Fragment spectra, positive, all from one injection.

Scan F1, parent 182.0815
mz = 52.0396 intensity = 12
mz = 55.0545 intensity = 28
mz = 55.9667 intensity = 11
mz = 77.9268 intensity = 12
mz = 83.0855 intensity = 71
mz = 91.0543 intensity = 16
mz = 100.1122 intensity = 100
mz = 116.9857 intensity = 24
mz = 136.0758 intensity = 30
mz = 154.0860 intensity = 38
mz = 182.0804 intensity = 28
The ion is C9H12NO3+. RT 136 s.
Peak assignments: 55.0545 C4H7+ | 83.0855 C6H11+ (loss of C3HNO3) | 91.0543 C7H7+ (loss of C2H5NO3) | 136.0758 C8H10NO+ (loss of CH2O2) | 154.0860 C8H12NO2+ (loss of CO) | 182.0804 C9H12NO3+ precursor
Possible structures for C9H11NO3 [M+H]+ (probability): 0.13 Tyrosine, NC(Cc1ccc(O)cc1)C(=O)O | 0.05 CC12C(=O)N=C(O)C1C1CCC2O1 | 0.82 something else

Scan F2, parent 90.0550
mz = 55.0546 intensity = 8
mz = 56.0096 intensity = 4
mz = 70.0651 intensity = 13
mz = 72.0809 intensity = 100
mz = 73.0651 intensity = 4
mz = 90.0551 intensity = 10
The ion is C3H8NO2+. Much of the strong signal is not assigned to this ion. RT 138 s.

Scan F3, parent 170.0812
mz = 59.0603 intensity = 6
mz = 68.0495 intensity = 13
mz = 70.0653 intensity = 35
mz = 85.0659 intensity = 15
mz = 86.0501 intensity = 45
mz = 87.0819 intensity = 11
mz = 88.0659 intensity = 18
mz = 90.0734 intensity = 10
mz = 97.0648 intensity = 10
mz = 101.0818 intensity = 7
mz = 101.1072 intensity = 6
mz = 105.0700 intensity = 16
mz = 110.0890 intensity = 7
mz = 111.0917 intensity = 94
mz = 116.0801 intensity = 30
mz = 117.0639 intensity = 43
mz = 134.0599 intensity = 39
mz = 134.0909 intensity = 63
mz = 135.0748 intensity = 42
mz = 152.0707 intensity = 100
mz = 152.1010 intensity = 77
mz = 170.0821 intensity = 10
C8H12NO3+; most likely C8H11NO3 as [M+H]+. No structure assigned. Much of the strong signal is not assigned to this ion. RT 144 s.

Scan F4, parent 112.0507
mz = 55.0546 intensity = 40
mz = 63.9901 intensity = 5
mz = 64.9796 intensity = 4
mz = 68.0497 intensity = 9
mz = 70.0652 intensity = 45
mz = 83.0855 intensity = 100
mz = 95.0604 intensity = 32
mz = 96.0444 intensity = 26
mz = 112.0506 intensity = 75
C4H6N3O+; most likely C4H5N3O as [M+H]+. No structure assigned. RT 144 s.

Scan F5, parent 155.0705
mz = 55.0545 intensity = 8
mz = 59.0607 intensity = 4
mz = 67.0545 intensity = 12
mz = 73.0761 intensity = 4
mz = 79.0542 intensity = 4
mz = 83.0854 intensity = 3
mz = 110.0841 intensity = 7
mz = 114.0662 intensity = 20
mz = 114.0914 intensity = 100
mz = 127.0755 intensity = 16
Best ion formula, uncertain: C8H11O3+. This spectrum alone may not be enough to confirm it. Much of the strong signal is not assigned to this ion. RT 146 s.

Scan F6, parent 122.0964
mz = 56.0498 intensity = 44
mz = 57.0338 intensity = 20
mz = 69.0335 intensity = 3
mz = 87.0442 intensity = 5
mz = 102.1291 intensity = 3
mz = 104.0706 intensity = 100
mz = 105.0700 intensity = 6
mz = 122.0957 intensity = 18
The ion is C8H12N+. RT 150 s.

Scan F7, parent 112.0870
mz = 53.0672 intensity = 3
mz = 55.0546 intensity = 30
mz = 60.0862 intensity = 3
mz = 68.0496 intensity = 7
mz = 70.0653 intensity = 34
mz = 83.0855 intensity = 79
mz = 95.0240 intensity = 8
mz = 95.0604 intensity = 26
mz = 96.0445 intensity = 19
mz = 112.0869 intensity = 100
C5H10N3+; most likely C5H9N3 as [M+H]+. No structure assigned. RT 152 s.

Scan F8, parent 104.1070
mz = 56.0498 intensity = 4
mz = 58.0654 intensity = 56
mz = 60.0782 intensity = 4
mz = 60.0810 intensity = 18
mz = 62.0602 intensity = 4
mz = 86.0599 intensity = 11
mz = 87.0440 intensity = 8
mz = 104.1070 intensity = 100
Likely Choline, C[N+](C)(C)CCO (C5H14NO, [M]+). Class: Organonitrogen compounds. RT 156 s.
Peak assignments: 56.0498 C3H6N+ (loss of C2H8O) | 58.0654 C3H8N+ dimethyliminium | 60.0810 C3H10N+ protonated trimethylamine | 62.0602 C2H8NO+ (loss of C3H6) | 104.1070 C5H14NO+ precursor
Possible structures for C5H14NO [M]+ (probability): 0.76 Choline, C[N+](C)(C)CCO | 0.24 something else

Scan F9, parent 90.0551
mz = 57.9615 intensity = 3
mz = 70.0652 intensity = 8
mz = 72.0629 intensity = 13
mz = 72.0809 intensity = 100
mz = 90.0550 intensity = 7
Best ion formula, uncertain: C3H8NO2+. Much of the strong signal is not assigned to this ion. RT 164 s.

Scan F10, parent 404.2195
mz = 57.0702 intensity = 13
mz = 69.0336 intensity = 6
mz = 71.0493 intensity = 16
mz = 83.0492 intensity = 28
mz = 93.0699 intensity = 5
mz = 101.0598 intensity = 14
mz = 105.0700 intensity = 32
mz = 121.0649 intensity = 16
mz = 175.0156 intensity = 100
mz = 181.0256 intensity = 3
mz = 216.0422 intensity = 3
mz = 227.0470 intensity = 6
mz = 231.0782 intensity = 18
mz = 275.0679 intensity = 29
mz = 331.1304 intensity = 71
Best ion formula, uncertain: C21H30N3O5+. This ion alone may not settle the call. RT 164 s.

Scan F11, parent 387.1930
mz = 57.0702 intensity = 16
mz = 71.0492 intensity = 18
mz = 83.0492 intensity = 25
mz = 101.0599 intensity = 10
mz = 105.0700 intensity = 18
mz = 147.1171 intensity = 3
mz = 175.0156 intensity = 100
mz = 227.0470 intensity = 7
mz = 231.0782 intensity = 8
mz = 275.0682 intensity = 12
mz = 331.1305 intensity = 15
Best ion formula, uncertain: C21H27N2O5+. RT 164 s.

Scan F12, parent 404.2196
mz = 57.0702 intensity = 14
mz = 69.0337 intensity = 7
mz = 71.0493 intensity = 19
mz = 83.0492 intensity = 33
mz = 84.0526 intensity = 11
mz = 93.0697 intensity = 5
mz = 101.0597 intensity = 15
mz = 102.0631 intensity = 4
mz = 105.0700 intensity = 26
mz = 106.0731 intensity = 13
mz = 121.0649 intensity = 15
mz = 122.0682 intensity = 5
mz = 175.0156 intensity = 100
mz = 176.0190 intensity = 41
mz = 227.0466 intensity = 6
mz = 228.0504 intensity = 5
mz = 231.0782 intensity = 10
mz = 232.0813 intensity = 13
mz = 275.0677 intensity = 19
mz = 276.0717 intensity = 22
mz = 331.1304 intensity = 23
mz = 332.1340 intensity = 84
Fragments with one fitting formula: 121.0649 C8H9O+, 105.0700 C8H9+, 101.0597 C5H9O2+, 93.0697 C7H9+, 83.0492 C5H7O+, 71.0493 C4H7O+, 69.0337 C4H5O+, 57.0702 C4H9+. No confident formula. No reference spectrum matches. RT 169 s.

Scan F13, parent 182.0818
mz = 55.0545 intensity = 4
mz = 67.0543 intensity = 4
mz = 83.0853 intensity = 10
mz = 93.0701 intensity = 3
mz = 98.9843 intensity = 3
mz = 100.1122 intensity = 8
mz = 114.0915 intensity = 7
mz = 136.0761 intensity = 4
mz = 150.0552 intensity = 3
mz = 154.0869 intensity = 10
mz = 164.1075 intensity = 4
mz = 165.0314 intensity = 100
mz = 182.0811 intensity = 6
Best ion formula, uncertain: C9H12NO3+. A better scan would help confirm this. Much of the strong signal is not assigned to this ion. RT 181 s.

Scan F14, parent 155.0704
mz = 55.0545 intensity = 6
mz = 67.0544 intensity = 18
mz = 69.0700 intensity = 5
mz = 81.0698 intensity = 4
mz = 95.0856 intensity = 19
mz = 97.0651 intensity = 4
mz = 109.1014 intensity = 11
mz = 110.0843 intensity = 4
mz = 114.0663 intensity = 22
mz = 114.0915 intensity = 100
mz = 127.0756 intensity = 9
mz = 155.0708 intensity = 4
Best ion formula, uncertain: C8H11O3+. This spectrum alone may not be enough to confirm it. Much of the strong signal is not assigned to this ion. RT 183 s.

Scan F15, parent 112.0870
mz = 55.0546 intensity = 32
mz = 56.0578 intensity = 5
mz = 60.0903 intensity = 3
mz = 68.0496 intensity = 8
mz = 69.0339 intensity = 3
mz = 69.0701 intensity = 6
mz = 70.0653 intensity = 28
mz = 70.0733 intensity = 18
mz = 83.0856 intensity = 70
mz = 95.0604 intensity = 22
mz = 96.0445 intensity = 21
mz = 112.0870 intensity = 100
C5H10N3+; most likely C5H9N3 as [M+H]+. No structure assigned. RT 185 s.

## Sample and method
Species: Mus musculus
Acquired on: Q Exactive
Study design: Metabolomics of mouse bone marrow-derived macrophages grown with fully carbon-13 labeled glucose, in a study of hexokinase.
Sample: method: Q Exactive; 13C6-glucose labelling; material: bone marrow-derived macrophages
Project: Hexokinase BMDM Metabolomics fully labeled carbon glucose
Keywords: Hexokinase
